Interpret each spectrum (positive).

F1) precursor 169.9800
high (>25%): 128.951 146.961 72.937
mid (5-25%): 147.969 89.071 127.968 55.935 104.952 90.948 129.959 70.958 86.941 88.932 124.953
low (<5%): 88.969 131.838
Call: Reads as inorganic or metal-containing ion. (p = 0.80). Eluted at 11.0 min.

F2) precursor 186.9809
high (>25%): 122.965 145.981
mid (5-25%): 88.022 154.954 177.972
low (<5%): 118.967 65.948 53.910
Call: Reads as inorganic or metal-containing ion. (p = 0.80). Eluted at 11.2 min.

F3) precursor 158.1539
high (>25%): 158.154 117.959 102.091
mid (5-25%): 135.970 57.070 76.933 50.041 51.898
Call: Likely formula C9H19NO ([M+H]+, ion C9H20NO+). Eluted at 11.3 min.

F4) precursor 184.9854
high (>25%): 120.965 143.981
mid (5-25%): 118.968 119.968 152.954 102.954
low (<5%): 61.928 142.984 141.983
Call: Reads as inorganic or metal-containing ion. (p = 0.80). Eluted at 12.2 min.

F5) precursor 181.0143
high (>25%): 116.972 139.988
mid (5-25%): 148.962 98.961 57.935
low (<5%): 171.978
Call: Reads as inorganic or metal-containing ion. (p = 0.80). Eluted at 12.4 min.

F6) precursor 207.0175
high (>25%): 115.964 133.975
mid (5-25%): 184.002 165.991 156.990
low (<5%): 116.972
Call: Reads as inorganic or metal-containing ion. (p = 0.80). Eluted at 12.7 min.

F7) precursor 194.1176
high (>25%): 194.117 [C11H16NO2+ precursor] 135.044 [C8H7O2+ (C3H9N lost)]
mid (5-25%): 58.066 [C3H8N+ (C8H8O2 lost)]
low (<5%): 87.977 107.049 [C7H7O+ (C4H9NO lost)] 134.897 91.083
Call: Tentatively (4-carboxyphenyl)methyl-trimethylazanium, C[N+](C)(C)Cc1ccc(C(=O)O)cc1 or a related isomer (C11H16NO2, [M]+). (p = 0.52). Eluted at 13.1 min.
Structure candidates for C11H16NO2 [M]+, most likely first: 0.35 (4-carboxyphenyl)methyl-trimethylazanium, C[N+](C)(C)Cc1ccc(C(=O)O)cc1; 0.06 (3-carboxyphenyl)methyl-trimethylazanium, C[N+](C)(C)Cc1cccc(C(=O)O)c1; 0.59 something else

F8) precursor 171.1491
high (>25%): 89.071 [C3H9N2O+ (C6H10 lost)] 171.149 [C9H19N2O+ precursor] 72.045 [C3H6NO+ (C6H13N lost)]
mid (5-25%): 83.086 [C6H11+ (C3H8N2O lost)] 77.892 128.076 90.903
Call: Likely formula C9H18N2O ([M+H]+, ion C9H19N2O+). (p = 0.89). Eluted at 13.7 min.
Structure candidates for C9H18N2O [M+H]+, most likely first: 0.14 3-Cyclohexyl-1,1-dimethylurea, CN(C)C(=O)NC1CCCCC1; 0.86 something else

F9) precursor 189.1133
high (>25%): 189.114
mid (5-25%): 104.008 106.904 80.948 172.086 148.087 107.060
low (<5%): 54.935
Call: The ion is C10H13N4+. This scan alone may not settle the call. Eluted at 13.7 min.

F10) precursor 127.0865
high (>25%): 127.087 [C6H11N2O+ precursor] 59.061 [C2H7N2+ (C4H4O lost)]
mid (5-25%): 85.076 [C4H9N2+ (C2H2O lost)] 69.034 [C4H5O+ (C2H6N2 lost)] 83.060 [C4H7N2+ (C2H4O lost)] 68.050 [C4H6N+ (C2H5NO lost)] 86.097 86.060 [C4H8NO+ (C2H3N lost)] 60.045 [C2H6NO+ (C4H5N lost)] 58.066 [C3H8N+ (C3H3NO lost)] 99.092 [C5H11N2+ (CO lost)]
low (<5%): 92.933 67.055 [C5H7+ (CH4N2O lost)] 84.045 [C4H6NO+ (C2H5N lost)] 87.966 81.070
Call: Likely formula C6H10N2O ([M+H]+, ion C6H11N2O+). (p = 0.89). Eluted at 13.7 min.
Structure candidates for C6H10N2O [M+H]+, most likely first: 0.28 2,4-dimethyl-4,5-dihydro-1H-pyrimidin-6-one, CC1=NC(C)CC(=O)N1; 0.06 2-methyl-1,4,5,6-tetrahydro-1,3-diazepin-7-one, CC1=NCCCC(=O)N1; 0.66 something else

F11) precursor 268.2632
high (>25%): 90.977 268.263 [C17H34NO+ precursor] 226.253 [C15H32N+ (C2H2O lost)] 83.086 [C6H11+ (C11H23NO lost)] 69.070 [C5H9+ (C12H25NO lost)]
mid (5-25%): 97.101 [C7H13+ (C10H21NO lost)] 60.045 [C2H6NO+] 57.070 [C4H9+] 158.964 71.086 [C5H11+ (C12H23NO lost)] 55.055 [C4H7+] 259.757 145.894 132.828 66.937
low (<5%): 141.002
Call: Best ion formula, uncertain: C17H34NO+. (p = 0.80). Eluted at 13.8 min.
Structure candidates for C17H33NO [M+H]+, most likely first: 0.20 N-[(E)-pentadec-2-enyl]acetamide, CCCCCCCCCCCCC=CCNC(C)=O; 0.80 something else

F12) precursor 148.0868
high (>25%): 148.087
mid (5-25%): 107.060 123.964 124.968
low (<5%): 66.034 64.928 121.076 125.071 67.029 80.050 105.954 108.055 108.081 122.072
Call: The ion is C8H10N3+. May be an in-source fragment. Eluted at 13.8 min.

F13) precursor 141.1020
high (>25%): 141.102 [C7H13N2O+ precursor] 74.097 [C4H12N+ (C3HNO lost)] 118.967 99.092 [C5H11N2+ (C2H2O lost)] 59.061 [C2H7N2+ (C5H6O lost)]
mid (5-25%): 58.066 [C3H8N+ (C4H5NO lost)] 98.071 82.065 [C5H8N+ (C2H5NO lost)] 83.049 [C5H7O+ (C2H6N2 lost)] 122.072 123.091 [C7H11N2+ (H2O lost)] 75.100 100.112 59.931 100.076 [C5H10NO+ (C2H3N lost)] 56.050 [C3H6N+ (C4H7NO lost)] 60.045 [C2H6NO+ (C5H7N lost)] 83.061 [C4H7N2+ (C3H6O lost)] 71.061 [C3H7N2+ (C4H6O lost)] 95.060 [C5H7N2+ (C2H6O lost)] 83.086 [C6H11+ (CH2N2O lost)] 113.964
low (<5%): 97.076 [C5H9N2+ (C2H4O lost)] 72.937 99.055 [C4H7N2O+ (C3H6 lost)] 55.055 [C4H7+ (C3H6N2O lost)] 116.972 99.067 113.107 [C6H13N2+ (CO lost)] 96.081 [C6H10N+ (CH3NO lost)] 69.045 [C3H5N2+ (C4H8O lost)] 123.067 54.034 [C3H4N+ (C4H9NO lost)] 98.060 [C5H8NO+ (C2H5N lost)] 98.096 [C6H12N+ (HNCO lost)] 123.055
Call: Likely formula C7H12N2O ([M+H]+, ion C7H13N2O+). (p = 0.89). Eluted at 13.8 min.

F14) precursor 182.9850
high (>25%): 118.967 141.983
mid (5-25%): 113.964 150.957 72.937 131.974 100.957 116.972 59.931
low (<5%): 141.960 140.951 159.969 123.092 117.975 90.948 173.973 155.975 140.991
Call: Reads as inorganic or metal-containing ion. (p = 0.80). Eluted at 13.9 min.

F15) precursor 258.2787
high (>25%): 258.279 [C16H36NO+ precursor] 58.066 [C3H8N+]
mid (5-25%): 62.060 [C2H8NO+ (C14H28 lost)]
low (<5%): 217.906 180.020 134.850
Call: Likely formula C16H35NO ([M+H]+, ion C16H36NO+). (p = 0.72). Eluted at 13.9 min.

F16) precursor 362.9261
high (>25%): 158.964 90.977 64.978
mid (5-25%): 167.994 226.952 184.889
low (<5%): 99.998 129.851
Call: Reads as salt cluster ion (C5H5O10Na6+). (p = 0.94). Eluted at 13.9 min.

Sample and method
Acquired on: Q Exactive
Sample metadata: run type: blank
Data set: Fecal characterization test dataset
